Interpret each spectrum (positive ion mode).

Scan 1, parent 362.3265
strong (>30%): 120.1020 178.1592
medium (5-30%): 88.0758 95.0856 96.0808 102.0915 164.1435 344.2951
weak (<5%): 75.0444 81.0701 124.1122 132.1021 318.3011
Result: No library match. Tentative formulas, best first: C20H44NO4+, score 0.81. Assuming C20H44NO4+: fragments: 318.3011 C18H40NO3+, 178.1592 C12H20N+, 164.1435 C11H18N+, 95.0856 C7H11+, 81.0701 C6H9+, 75.0444 C3H7O2+. tR 559 s.

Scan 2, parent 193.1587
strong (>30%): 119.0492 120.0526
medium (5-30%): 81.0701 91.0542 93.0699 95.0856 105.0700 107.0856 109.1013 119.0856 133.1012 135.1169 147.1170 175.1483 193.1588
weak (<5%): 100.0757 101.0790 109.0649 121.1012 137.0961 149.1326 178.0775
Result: Composition C13H21O+; not identified further. Possibly formed in the source. tR 566 s.

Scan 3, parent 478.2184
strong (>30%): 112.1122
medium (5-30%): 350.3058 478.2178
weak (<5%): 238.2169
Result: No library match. Tentative formulas, best first: C23H32N3O8+, score 0.39. Low-mass fragments fit 112.1122 C7H14N+. tR 542 s.

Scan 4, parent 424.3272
strong (>30%): 99.0805 [C6H11O+] 115.0755 [C6H11O2+] 157.1225 [C9H17O2+]
medium (5-30%): 81.0701 [C6H9+] 95.0492 [C6H7O+] 97.0649 [C6H9O+] 101.0962 [C6H13O+] 117.0911 [C6H13O2+] 155.1432 [C10H19O+] 175.1330 [C9H19O3+] 209.1170 [C12H17O3+] 215.1641 [C12H23O3+] 283.2277 407.3001 [C21H43O7+ (loss of NH3)]
weak (<5%): 93.0700 [C7H9+] 95.0856 [C7H11+] 107.0856 [C8H11+] 109.1011 [C8H13+] 119.0855 121.1013 135.0807 [C9H11O+] 145.1013 [C11H13+]
Result: Tentatively C=CCOCC(C)OCC(C)OCC(C)OCC(C)OCC(C)OCC(C)O or a related isomer (C21H42O7, [M+NH4]+). Likely class: Organooxygen compounds. (p = 0.51). tR 560 s.
Structure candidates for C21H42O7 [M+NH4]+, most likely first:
  C=CCOCC(C)OCC(C)OCC(C)OCC(C)OCC(C)OCC(C)O (0.41)
  not listed (0.59)

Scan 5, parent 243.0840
strong (>30%): 226.0813 [C15H14S+•] 243.0840 [precursor]
medium (5-30%): 211.0572 [C14H11S+ (loss of CH4O)] 225.1281
weak (<5%): 81.0700 [C6H9+ (loss of C9H6OS)] 95.0856 [C7H11+ (loss of C8H4OS)] 105.0370 183.1168 [C14H15+ (loss of COS)] 197.1326 201.1272
Result: C15H15OS+; most likely C15H14OS as [M+H]+. No structure assigned. (p = 0.88). tR 561 s.
Structure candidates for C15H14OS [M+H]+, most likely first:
  9,9-dimethylthioxanthene 10-oxide, CC1(C)c2ccccc2S(=O)c2ccccc21 (0.10)
  2,7-dimethyl-9H-thioxanthene 10-oxide, Cc1ccc2c(c1)Cc1cc(C)ccc1S2=O (0.07)
  2-ethyl-8-methyldibenzothiophene 5-oxide, CCc1ccc2c(c1)-c1cc(C)ccc1S2=O (0.04)
  1,2-dimethyl-9H-thioxanthene 10-oxide, Cc1ccc2c(c1C)Cc1ccccc1S2=O (0.04)
  not listed (0.75)

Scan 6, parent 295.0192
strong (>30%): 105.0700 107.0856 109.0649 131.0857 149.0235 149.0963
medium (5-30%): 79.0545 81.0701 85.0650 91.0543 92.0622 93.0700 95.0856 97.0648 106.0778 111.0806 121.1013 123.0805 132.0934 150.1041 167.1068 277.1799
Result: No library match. Formula: undetermined. Low-mass fragments fit 93.0700 C7H9+, 91.0543 C7H7+, 85.0650 C5H9O+, 81.0701 C6H9+, 79.0545 C6H7+. Possible markers: 91.0543 (benzyl or tropylium). tR 562 s.

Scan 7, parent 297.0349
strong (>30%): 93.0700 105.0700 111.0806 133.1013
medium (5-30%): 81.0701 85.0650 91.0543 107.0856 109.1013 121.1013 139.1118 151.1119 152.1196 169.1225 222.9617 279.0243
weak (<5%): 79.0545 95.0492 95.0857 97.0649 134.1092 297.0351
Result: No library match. Tentative formulas, best first: C14H14ClO3S+, score 0.39. Low-mass fragments fit 93.0700 C7H9+, 91.0543 C7H7+, 85.0650 C5H9O+, 81.0701 C6H9+. tR 539 s.

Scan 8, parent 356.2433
strong (>30%): 85.0286 [C4H5O2+] 95.0856 [C7H11+] 113.0962 [C7H13O+] 181.1223 [C11H17O2+ (loss of C8H17NO3)] 261.1862 [C17H25O2+ (loss of C2H9NO3)] 275.1655 [C17H23O3+ (loss of C2H11NO2)] 294.2219 303.1969 [C19H27O3+ (loss of 2 H2O + NH3)] 320.2004 321.2076 [C19H29O4+ (loss of H2O + NH3)] 338.2129 356.2454 [precursor]
medium (5-30%): 93.0699 [C7H9+] 107.0855 [C8H11+] 109.1012 [C8H13+] 119.0858 [C9H11+] 121.1012 [C9H13+] 133.1013 [C10H13+] 229.1590 [C16H21O+ (loss of C3H13NO4)] 275.2015 [C18H27O2+ (loss of CH7NO3)] 293.1765 321.1708
Result: C19H34NO5+; most likely C19H30O5 as [M+NH4]+. No structure assigned. A better scan would help confirm this. (p = 0.87). tR 551 s.

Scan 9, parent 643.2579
strong (>30%): 195.0630 [C8H12NaO4+] 281.0999 [C12H18NaO6+] 643.2578 [precursor]
medium (5-30%): 213.0735 [C8H14NaO5+] 299.1106 [C12H20NaO7+] 367.1368 [C16H24NaO8+] 385.1471 [C16H26NaO9+] 453.1736 [C20H30NaO10+ (loss of C8H14O5)] 471.1846 [C20H32NaO11+ (loss of C8H12O4)] 539.2108 557.2207 [C24H38NaO13+ (loss of C4H6O2)]
weak (<5%): 89.0598 99.0440
Result: [M+Na]+ of C28H44O15, probably CC(O)CC(=O)OC(C)CC(=O)OC(C)CC(=O)OC(C)CC(=O)OC(C)CC(=O)OC(C)CC(=O)OC(C)CC(=O)O. (p = 0.79). tR 538 s.
Structure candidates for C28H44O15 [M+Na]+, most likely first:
  CC(O)CC(=O)OC(C)CC(=O)OC(C)CC(=O)OC(C)CC(=O)OC(C)CC(=O)OC(C)CC(=O)OC(C)CC(=O)O (0.79)
  not listed (0.21)

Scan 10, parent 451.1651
strong (>30%): 165.0314 [C5H10O4P+] 175.0157 [C6H8O4P+] 331.1309 377.0921 [C15H23O7P2+ (loss of C4H10O)] 387.1931 395.1024 [C15H25O8P2+ (loss of C4H8)] 433.1546 [C19H31O7P2+ (loss of H2O)] 451.1633 [precursor]
medium (5-30%): 83.0494 [C5H7O+] 117.0101 119.0858 [C9H11+] 135.0207 [C4H8O3P+] 147.0210 [C5H8O3P+] 147.1170 [C11H15+] 181.0259 [C5H10O5P+] 227.0469 [C10H12O4P+] 231.0788 [C10H16O4P+] 275.0680 313.1206 [C15H22O5P+ (loss of C4H11O3P)] 321.0290 [C11H15O7P2+ (loss of C8H18O)] 339.0399 [C11H17O8P2+ (loss of C8H16)]
weak (<5%): 109.0649 [C7H9O+]
Result: Tentative composition C19H33O8P2+. (p = 0.61). tR 543 s.

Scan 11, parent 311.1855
strong (>30%): 209.1171 [C12H17O3+ (loss of C5H10O2)] 237.1120 [C13H17O4+ (loss of C4H10O)]
medium (5-30%): 153.0546 [C8H9O3+ (loss of C9H18O2)] 255.1225 [C13H19O5+ (loss of C4H8)] 293.1746 [C17H25O4+ (loss of H2O)]
weak (<5%): 111.0439 [C6H7O2+] 181.0494 [C9H9O4+ (loss of C8H18O)] 181.1221 191.1065 [C12H15O2+ (loss of C5H12O3)] 311.1851 [precursor]
Result: Tentative composition C17H27O5+. (p = 0.83). tR 562 s.

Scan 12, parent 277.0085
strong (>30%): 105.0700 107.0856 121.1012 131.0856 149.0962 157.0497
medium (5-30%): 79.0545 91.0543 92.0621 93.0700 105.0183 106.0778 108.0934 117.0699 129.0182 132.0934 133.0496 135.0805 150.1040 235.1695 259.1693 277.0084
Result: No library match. Formula: undetermined. tR 557 s.

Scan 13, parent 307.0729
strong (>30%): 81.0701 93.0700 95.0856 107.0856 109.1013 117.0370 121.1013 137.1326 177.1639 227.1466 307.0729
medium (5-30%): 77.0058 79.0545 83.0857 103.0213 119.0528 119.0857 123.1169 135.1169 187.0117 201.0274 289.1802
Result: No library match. Formula: undetermined. Low-mass fragments fit 121.1013 C9H13+, 119.0857 C9H11+, 109.1013 C8H13+, 107.0856 C8H11+, 95.0856 C7H11+, 93.0700 C7H9+, 83.0857 C6H11+, 81.0701 C6H9+, 79.0545 C6H7+. tR 550 s.

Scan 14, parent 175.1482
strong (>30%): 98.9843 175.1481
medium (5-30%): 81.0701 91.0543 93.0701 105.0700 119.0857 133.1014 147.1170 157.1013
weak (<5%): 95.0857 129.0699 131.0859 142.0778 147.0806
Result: Composition C13H19+; not identified further. tR 566 s.

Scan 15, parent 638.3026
strong (>30%): 155.0704 [C8H11O3+]
medium (5-30%): 87.0442 [C4H7O2+] 173.0810 [C8H13O4+] 191.0916 [C8H15O5+] 241.1072 [C12H17O5+] 259.1178 [C12H19O6+] 277.1283 [C12H21O7+] 345.1547 [C16H25O8+] 363.1652 [C16H27O9+]
weak (<5%): 105.0547 [C4H9O3+] 431.1917
Result: [M+NH4]+ of C28H44O15, probably CC(O)CC(=O)OC(C)CC(=O)OC(C)CC(=O)OC(C)CC(=O)OC(C)CC(=O)OC(C)CC(=O)OC(C)CC(=O)O. Likely class: Carboxylic acids and derivatives. (p = 0.75). tR 538 s.
Structure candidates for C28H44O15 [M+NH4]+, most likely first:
  CC(O)CC(=O)OC(C)CC(=O)OC(C)CC(=O)OC(C)CC(=O)OC(C)CC(=O)OC(C)CC(=O)OC(C)CC(=O)O (0.75)
  not listed (0.25)

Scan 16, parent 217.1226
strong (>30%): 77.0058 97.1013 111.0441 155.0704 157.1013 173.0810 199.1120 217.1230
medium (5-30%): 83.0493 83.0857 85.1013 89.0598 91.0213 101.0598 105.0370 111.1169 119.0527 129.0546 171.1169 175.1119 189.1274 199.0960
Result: Composition C14H17O2+; not identified further. tR 546 s.

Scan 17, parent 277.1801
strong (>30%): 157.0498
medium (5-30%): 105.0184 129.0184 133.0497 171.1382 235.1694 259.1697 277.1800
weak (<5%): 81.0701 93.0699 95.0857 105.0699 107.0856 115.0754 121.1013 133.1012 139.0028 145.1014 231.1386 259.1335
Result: Tentative composition C17H25O3+. Some main peaks are unassigned, so the spectrum may be mixed. tR 547 s.

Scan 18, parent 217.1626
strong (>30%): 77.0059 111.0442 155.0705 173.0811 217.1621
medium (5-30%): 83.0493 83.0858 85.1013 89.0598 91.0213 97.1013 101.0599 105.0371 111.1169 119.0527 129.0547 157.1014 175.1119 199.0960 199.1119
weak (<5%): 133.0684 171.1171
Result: Tentative composition C12H25OS+. A better scan would help confirm this. tR 542 s.

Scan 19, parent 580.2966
strong (>30%): 83.0493 [C5H7O+] 87.0442 [C4H7O2+] 97.0649 [C6H9O+] 155.0704 [C8H11O3+]
medium (5-30%): 81.0701 [C6H9+] 89.0598 [C4H9O2+] 95.0493 [C6H7O+] 95.0857 [C7H11+] 99.0442 [C5H7O2+] 101.0598 [C5H9O2+] 105.0702 [C8H9+] 107.0856 [C8H11+] 115.0755 [C6H11O2+] 121.1013 [C9H13+] 135.0804 [C9H11O+] 145.1015 [C11H13+] 169.0865 [C9H13O3+] 173.0811 [C8H13O4+] 183.1015 [C10H15O3+] 191.0914 [C8H15O5+] 259.1169 [C12H19O6+] 277.1294 [C12H21O7+]
Result: C26H46NO13+; most likely C26H42O13 as [M+NH4]+. No structure assigned. (p = 0.77). tR 562 s.

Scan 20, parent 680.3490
strong (>30%): 83.0493 [C5H7O+] 155.0704 [C8H11O3+]
medium (5-30%): 81.0701 [C6H9+] 87.0442 [C4H7O2+] 89.0598 [C4H9O2+] 93.0699 [C7H9+] 95.0491 [C6H7O+] 99.0442 [C5H7O2+] 101.0599 [C5H9O2+] 105.0701 [C8H9+] 107.0860 [C8H11+] 109.0650 [C7H9O+] 121.0652 [C8H9O+] 121.1013 [C9H13+] 131.0860 [C10H11+] 133.0862 [C6H13O3+] 135.0802 [C9H11O+] 149.0965 [C10H13O+] 169.0859 [C9H13O3+] 173.0809 [C8H13O4+] 241.1074 [C12H17O5+] 259.1178 [C12H19O6+]
Result: Tentative composition C31H54NO15+. (p = 0.52). tR 563 s.

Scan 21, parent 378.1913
strong (>30%): 137.0598 [C8H9O2+] 163.0755 [C10H11O2+]
medium (5-30%): 109.0285 [C6H5O2+] 109.0649 [C7H9O+] 111.0441 [C6H7O2+] 135.0441 [C8H7O2+] 181.0861 [C10H13O3+ (loss of C10H15NO3)] 201.1121 [C10H17O4+ (loss of C10H11NO2)] 225.1122 [C12H17O4+ (loss of C8H11NO2)] 361.1649 [C20H25O6+ (loss of NH3)] 378.1925 [precursor]
weak (<5%): 91.0543 [C7H7+] 107.0492 [C7H7O+] 343.1908
Result: [M+NH4]+ of C20H24O6; best candidate, uncertain: Dibenzo-18-crown-6, c1ccc2c(c1)OCCOCCOc1ccccc1OCCOCCO2. (p = 0.69). tR 558 s.
Structure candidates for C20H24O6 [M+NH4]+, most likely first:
  Dibenzo-18-crown-6, c1ccc2c(c1)OCCOCCOc1ccccc1OCCOCCO2 (0.69)
  c1ccc2c(c1)OCCOCCOCCOc1ccccc1OCCO2 (0.07)
  not listed (0.24)

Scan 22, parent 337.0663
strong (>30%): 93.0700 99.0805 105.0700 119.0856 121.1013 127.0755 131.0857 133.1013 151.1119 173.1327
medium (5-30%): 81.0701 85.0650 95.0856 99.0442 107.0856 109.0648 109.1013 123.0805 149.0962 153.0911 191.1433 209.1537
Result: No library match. Formula: undetermined. Low-mass fragments fit 133.1013 C10H13+, 131.0857 C10H11+, 127.0755 C7H11O2+, 123.0805 C8H11O+, 121.1013 C9H13+, 119.0856 C9H11+, 109.1013 C8H13+, 109.0648 C7H9O+, 107.0856 C8H11+, 105.0700 C8H9+, 99.0805 C6H11O+, 99.0442 C5H7O2+, 95.0856 C7H11+, 93.0700 C7H9+, 85.0650 C5H9O+, 81.0701 C6H9+. tR 544 s.

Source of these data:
Source given for the study: environmental samples
Acquired on: Q Exactive
Study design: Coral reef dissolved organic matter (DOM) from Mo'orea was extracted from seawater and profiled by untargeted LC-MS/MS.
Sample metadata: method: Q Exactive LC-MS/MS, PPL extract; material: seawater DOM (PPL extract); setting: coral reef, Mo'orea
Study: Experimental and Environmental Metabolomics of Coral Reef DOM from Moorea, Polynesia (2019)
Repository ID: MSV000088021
